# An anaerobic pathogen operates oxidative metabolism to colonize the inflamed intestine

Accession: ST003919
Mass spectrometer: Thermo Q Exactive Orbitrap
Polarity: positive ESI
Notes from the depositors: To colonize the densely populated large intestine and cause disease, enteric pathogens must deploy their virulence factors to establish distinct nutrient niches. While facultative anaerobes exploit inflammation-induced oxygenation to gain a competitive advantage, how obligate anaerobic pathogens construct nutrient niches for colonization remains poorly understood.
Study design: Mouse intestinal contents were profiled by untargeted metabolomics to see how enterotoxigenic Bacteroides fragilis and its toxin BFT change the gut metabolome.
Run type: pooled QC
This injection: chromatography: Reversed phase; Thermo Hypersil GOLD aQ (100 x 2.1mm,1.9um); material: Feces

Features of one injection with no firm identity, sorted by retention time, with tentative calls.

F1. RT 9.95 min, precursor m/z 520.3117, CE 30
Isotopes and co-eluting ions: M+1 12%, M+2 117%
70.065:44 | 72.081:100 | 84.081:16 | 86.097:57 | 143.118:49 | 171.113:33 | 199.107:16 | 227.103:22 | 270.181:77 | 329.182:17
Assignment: Best ion formula, uncertain: C25H46NO10+. This spectrum alone may not be enough to confirm it.

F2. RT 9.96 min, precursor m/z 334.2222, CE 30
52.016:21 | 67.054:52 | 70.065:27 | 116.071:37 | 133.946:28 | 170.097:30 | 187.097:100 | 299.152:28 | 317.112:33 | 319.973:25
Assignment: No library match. Formula: undetermined. Low-mass fragments fit 70.065 C4H8N+, 67.054 C5H7+.

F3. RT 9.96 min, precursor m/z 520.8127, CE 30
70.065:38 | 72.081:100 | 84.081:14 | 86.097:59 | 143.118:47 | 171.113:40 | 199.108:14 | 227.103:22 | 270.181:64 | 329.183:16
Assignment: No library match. Formula: undetermined. Low-mass fragments fit 171.113 C8H15N2O2+, 143.118 C7H15N2O+, 86.097 C5H12N+, 84.081 C5H10N+, 72.081 C4H10N+, 70.065 C4H8N+. The spectrum may be mixed.

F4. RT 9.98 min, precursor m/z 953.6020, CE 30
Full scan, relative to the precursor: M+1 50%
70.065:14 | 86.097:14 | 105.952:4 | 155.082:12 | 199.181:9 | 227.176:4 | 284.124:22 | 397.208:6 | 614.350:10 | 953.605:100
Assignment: Likely formula C45H80N10O12 ([M+H]+, ion C45H81N10O12+). Confidence 0.87.
Peak assignments: 953.605 C45H81N10O12+ (precursor); 614.350 C27H48N7O9+; 284.124 C12H18N3O5+; 227.176 C12H23N2O2+; 199.181 C11H23N2O+; 155.082 C7H11N2O2+; 86.097 C5H12N+; 70.065 C4H8N+

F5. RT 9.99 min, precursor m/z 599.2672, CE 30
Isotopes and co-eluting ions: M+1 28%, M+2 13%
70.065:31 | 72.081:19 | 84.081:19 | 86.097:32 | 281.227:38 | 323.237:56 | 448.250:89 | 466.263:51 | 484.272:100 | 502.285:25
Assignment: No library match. Ranked ion formulas (unconfirmed): C27H44N4O7PS+, score 0.26. Low-mass fragments fit 86.097 C5H12N+, 72.081 C4H10N+, 70.065 C4H8N+.

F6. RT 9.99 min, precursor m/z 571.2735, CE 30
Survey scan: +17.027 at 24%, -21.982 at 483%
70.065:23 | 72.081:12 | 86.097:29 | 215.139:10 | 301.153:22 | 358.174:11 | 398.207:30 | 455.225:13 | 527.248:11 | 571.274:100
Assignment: Best ion formula, uncertain: C27H40N4NaO8+. Another ion of the same compound would help confirm this. Confidence 0.59.
Peak assignments: 571.274 C27H40N4NaO8+ (precursor); 527.248 C25H36N4NaO7+ (C2H4O lost); 455.225 C19H34N3NaO8+•; 358.174 C17H25N3NaO4+; 301.153 C15H22N2NaO3+; 215.139 C10H19N2O3+; 86.097 C5H12N+; 72.081 C4H10N+; 70.065 C4H8N+

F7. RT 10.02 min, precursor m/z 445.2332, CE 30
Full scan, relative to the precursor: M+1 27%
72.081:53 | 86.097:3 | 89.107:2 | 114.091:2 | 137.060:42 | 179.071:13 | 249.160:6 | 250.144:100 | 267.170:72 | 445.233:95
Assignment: [M+H]+ of C24H32N2O6; best candidate, uncertain: JBIR-94, COc1cc(CCC(=O)NCCCCNC(=O)CCc2ccc(O)c(OC)c2)ccc1O. Class: Phenols. Confidence 0.70.
Possible structures for C24H32N2O6 [M+H]+ (probability): JBIR-94, COc1cc(CCC(=O)NCCCCNC(=O)CCc2ccc(O)c(OC)c2)ccc1O (0.70); not listed (0.30)
Peak assignments: 445.233 C24H33N2O6+ (precursor); 267.170 C14H23N2O3+ (C10H10O3 lost); 250.144 C14H20NO3+ (C10H13NO3 lost); 249.160 C14H21N2O2+ (C10H12O4 lost); 179.071 C10H11O3+; 137.060 C8H9O2+; 72.081 C4H10N+

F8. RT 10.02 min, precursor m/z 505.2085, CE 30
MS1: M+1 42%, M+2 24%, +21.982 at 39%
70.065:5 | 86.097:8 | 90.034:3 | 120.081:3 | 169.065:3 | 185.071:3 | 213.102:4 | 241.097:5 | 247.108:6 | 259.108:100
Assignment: Best ion formula, uncertain: C27H34KN2O5+. Another ion of the same compound would help confirm this. Confidence 0.74.
Peak assignments: 259.108 C14H15N2O3+; 247.108 C13H15N2O3+; 241.097 C14H13N2O2+; 86.097 C5H12N+; 70.065 C4H8N+
